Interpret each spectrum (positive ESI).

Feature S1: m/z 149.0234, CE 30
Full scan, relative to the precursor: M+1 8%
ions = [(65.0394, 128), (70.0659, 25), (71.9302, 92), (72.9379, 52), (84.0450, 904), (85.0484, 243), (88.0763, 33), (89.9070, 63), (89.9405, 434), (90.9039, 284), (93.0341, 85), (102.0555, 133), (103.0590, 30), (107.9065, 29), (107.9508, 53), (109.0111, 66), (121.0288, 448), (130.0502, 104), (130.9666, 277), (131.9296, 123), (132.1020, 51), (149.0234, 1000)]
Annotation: The ion is C8H5O3+. A better scan would help confirm this. Some main peaks are unassigned, so the spectrum may be mixed. Eluted at 49 s.

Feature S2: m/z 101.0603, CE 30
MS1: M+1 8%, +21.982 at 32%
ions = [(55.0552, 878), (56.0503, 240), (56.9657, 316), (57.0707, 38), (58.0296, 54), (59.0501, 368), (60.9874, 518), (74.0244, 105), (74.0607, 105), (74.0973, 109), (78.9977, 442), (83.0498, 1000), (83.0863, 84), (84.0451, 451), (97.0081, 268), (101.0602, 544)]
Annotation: C5H9O2+; most likely C5H8O2 as [M+H]+. No structure assigned. Eluted at 48 s.

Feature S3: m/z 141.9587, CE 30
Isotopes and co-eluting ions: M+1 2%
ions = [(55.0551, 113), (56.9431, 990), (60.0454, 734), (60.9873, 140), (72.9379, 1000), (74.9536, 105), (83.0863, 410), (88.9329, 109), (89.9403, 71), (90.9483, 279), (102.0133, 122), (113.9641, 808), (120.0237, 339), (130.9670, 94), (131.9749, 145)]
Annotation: Likely inorganic or metal-containing ion. (p = 0.80). Eluted at 49 s.

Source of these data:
Sample origin: Homo sapiens
Mass spectrometer: Thermo Q Exactive Orbitrap
Time: 24 h
Strain: 5637 bladder cancer cell line
Method: positive mode, reversed phase
Material: cultured cells
Sample: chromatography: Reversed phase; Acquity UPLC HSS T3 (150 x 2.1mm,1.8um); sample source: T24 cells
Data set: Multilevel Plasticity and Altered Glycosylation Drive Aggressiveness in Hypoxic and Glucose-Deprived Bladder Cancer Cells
